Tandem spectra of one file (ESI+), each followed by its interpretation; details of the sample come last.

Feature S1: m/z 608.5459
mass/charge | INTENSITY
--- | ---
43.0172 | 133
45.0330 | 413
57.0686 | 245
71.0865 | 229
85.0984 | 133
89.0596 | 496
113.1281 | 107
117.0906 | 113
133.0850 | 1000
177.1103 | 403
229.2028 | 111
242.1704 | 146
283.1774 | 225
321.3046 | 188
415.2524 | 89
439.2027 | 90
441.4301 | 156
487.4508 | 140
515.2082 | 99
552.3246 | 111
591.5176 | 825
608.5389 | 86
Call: Likely formula C34H70O7 ([M+NH4]+, ion C34H74NO7+). Retention 102.3 min.
Peak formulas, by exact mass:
  43.0172 = C2H3O+
  45.0330 = C2H5O+
  71.0865 = C5H11+
  117.0906 = C6H13O2+
  591.5176 = C34H71O7+ loss of NH3
  608.5389 = C34H74NO7+ (precursor)
Ranked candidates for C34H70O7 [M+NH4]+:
  CCCCCCCCCCCCOCCOCCOCCOCCOCCOCCOCCCCCCCCCC 0.21
  CCCCCCCCCCCCCCCCCCOCCOCCOCCOCCOCCOCCOCCCC 0.15
  CCCCCCCCCCCCCCCOCCOCCOCCOCCOCCOCCOCCCCCCC 0.07
  CCCCCCCCCCCCCCCCOCCOCCOCCOCCOCCOCCOCCCCCC 0.04
  none of these 0.53

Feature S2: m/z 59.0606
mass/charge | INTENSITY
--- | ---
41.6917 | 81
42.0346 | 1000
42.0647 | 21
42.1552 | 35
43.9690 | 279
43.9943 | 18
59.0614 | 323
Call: Ion formula probably C2H7N2+. Retention 102.0 min.
Peak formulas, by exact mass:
  42.0346 = C2H4N+ loss of NH3
  59.0614 = C2H7N2+ (precursor)
Ranked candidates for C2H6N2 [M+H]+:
  Acetamidine, CC(=N)N 0.28
  none of these 0.72

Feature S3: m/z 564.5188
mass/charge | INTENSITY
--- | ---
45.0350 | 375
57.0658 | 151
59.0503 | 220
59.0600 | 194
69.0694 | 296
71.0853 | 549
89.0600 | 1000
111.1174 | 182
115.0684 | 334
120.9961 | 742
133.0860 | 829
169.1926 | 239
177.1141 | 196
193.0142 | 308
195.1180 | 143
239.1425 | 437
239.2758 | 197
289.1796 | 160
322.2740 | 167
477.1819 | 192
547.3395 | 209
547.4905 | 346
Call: Likely formula C32H66O6 ([M+NH4]+, ion C32H70NO6+). Retention 102.3 min.

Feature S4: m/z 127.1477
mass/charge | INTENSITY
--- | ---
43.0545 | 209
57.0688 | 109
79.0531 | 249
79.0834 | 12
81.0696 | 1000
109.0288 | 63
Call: Composition C9H19+; not identified further. Some main peaks are unassigned, so the spectrum may be mixed. Retention 83.5 min.

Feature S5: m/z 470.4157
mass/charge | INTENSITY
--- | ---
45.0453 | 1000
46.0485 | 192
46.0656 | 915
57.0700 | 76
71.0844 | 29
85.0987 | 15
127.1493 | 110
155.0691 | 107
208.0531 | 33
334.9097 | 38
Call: Fragments with one fitting formula: 57.0700 C4H9+, 46.0656 C2H8N+. Retention 80.9 min.

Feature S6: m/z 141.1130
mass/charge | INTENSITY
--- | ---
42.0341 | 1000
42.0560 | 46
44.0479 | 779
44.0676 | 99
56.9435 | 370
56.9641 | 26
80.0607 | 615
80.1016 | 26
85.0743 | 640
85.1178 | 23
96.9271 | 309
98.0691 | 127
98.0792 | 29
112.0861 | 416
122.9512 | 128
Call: Composition C6H13N4+; not identified further. This scan alone may not settle the call. Some main peaks are unassigned, so the spectrum may be mixed. Retention 102.0 min.

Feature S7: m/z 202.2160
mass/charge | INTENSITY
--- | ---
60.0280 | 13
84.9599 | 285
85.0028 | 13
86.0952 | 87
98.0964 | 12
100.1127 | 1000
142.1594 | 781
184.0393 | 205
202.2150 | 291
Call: Likely formula C12H27NO ([M+H]+, ion C12H28NO+). Retention 81.7 min.
Peak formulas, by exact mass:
  100.1127 = C6H14N+ loss of C6H14O
  142.1594 = C9H20N+ loss of C3H8O
  202.2150 = C12H28NO+ (precursor)

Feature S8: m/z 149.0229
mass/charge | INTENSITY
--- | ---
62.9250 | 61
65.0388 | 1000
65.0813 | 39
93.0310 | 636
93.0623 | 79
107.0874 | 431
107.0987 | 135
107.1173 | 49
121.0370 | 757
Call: Composition C8H5O3+; not identified further. Some main peaks are unassigned, so the spectrum may be mixed. Retention 70.1 min.

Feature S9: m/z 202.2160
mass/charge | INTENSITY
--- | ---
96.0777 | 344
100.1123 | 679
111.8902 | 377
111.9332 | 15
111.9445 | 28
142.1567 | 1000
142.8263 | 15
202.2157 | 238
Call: Likely formula C12H27NO ([M+H]+, ion C12H28NO+). Some main peaks are unassigned, so the spectrum may be mixed. Retention 77.2 min.

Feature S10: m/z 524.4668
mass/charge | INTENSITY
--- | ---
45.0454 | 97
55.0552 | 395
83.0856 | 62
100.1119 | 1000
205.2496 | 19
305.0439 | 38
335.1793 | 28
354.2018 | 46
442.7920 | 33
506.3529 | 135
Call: Ion formula probably C32H62NO4+. Retention 68.3 min.
Peak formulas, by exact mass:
  55.0552 = C4H7+
  83.0856 = C6H11+
  100.1119 = C6H14N+

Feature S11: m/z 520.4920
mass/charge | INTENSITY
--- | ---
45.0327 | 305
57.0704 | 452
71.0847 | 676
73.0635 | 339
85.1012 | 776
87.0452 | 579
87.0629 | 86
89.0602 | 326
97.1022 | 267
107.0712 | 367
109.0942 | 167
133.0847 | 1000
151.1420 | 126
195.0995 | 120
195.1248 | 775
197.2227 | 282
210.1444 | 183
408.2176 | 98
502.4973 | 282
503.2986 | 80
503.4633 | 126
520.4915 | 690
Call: Fragments with one fitting formula: 107.0712 C4H11O3+, 97.1022 C7H13+, 89.0602 C4H9O2+, 85.1012 C6H13+, 71.0847 C5H11+, 57.0704 C4H9+, 45.0327 C2H5O+. Commonly read as 89.0602 (polyethylene glycol unit), though other structures fit. Retention 102.3 min.

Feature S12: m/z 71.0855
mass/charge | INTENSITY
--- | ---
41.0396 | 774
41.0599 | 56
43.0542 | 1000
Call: Composition C5H11+; not identified further. This scan alone may not settle the call. Retention 87.5 min.
Peak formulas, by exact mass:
  41.0396 = C3H5+ loss of C2H6
  43.0542 = C3H7+ loss of C2H4

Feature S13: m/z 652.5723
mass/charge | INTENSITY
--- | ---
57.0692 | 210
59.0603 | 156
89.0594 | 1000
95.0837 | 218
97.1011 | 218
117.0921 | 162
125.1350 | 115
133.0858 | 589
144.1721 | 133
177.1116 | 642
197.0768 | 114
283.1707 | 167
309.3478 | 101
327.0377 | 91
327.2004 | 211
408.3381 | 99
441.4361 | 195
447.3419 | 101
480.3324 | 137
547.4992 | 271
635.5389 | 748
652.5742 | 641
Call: Fragments with one fitting formula: 117.0921 C6H13O2+, 97.1011 C7H13+, 89.0594 C4H9O2+, 59.0603 C2H7N2+, 57.0692 C4H9+. Commonly read as 89.0594 (polyethylene glycol unit), though other structures fit. Retention 102.2 min.

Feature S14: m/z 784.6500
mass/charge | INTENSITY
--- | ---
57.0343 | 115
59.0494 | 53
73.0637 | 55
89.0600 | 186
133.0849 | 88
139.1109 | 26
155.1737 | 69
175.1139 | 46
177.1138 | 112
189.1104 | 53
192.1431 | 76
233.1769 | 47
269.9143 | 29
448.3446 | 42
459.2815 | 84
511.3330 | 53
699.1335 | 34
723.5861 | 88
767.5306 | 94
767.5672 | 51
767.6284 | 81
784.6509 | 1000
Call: Precursor loses NH3 to 767.6284. Fragments with one fitting formula: 89.0600 C4H9O2+, 59.0494 C3H7O+, 57.0343 C3H5O+. Commonly read as 89.0600 (polyethylene glycol unit), though other structures fit. Retention 102.2 min.

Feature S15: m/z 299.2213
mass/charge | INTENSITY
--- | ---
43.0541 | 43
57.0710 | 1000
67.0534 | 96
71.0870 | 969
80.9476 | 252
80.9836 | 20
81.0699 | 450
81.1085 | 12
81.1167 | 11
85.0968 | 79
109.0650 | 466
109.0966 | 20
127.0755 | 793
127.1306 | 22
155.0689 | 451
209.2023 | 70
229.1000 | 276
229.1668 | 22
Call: Ion formula probably C17H31O4+. The call may need more than this one scan. Retention 72.2 min.

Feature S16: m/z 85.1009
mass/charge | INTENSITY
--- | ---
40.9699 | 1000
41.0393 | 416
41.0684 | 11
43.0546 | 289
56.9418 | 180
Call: Composition C6H13+; not identified further. Some main peaks are unassigned, so the spectrum may be mixed. Retention 89.9 min.

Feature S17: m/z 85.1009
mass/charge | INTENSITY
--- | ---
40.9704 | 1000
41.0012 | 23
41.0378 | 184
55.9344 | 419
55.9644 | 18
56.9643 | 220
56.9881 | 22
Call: Composition C6H13+; not identified further. Some main peaks are unassigned, so the spectrum may be mixed. Retention 91.8 min.

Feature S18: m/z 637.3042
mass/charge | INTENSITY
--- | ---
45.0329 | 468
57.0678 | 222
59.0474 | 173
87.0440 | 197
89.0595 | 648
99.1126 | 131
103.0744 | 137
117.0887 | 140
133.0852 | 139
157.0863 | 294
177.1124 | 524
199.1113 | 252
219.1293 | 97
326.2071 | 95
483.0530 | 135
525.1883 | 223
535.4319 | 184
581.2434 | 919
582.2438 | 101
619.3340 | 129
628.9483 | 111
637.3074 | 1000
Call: Precursor loses C4H8 to 581.2434. Fragments with one fitting formula: 157.0863 C8H13O3+, 89.0595 C4H9O2+, 87.0440 C4H7O2+, 45.0329 C2H5O+. Commonly read as 89.0595 (polyethylene glycol unit), though other structures fit. Retention 102.0 min.

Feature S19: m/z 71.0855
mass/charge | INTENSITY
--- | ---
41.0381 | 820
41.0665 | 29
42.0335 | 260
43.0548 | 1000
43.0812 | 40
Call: Composition C5H11+; not identified further. Retention 74.4 min.
Peak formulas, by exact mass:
  41.0381 = C3H5+ loss of C2H6
  43.0548 = C3H7+ loss of C2H4

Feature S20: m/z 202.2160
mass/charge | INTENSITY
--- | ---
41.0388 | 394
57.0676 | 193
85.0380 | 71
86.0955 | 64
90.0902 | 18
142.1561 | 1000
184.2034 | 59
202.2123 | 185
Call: Fragments with one fitting formula: 86.0955 C5H12N+. Retention 90.8 min.

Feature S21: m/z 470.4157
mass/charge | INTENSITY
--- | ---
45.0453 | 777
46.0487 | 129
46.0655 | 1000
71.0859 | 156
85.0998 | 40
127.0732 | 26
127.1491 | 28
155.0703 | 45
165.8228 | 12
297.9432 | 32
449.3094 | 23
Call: Fragments with one fitting formula: 71.0859 C5H11+, 46.0655 C2H8N+. Retention 71.3 min.

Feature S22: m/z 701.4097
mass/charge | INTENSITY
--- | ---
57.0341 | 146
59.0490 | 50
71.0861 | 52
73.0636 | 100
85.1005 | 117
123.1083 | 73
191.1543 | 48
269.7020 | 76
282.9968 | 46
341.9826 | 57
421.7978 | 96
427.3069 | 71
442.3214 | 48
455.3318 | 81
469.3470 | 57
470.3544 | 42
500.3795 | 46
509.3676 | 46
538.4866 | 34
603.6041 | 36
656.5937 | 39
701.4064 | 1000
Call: Fragments with one fitting formula: 85.1005 C6H13+, 71.0861 C5H11+, 59.0490 C3H7O+, 57.0341 C3H5O+. Retention 102.3 min.

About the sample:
Source: Homo sapiens
Instrument: 6545 Q-TOF LC/MS
Study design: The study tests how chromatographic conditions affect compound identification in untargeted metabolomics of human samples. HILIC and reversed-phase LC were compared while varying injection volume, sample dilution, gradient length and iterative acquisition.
Sample: dose: 10 uL injection; gradient duration: 120 min
Project: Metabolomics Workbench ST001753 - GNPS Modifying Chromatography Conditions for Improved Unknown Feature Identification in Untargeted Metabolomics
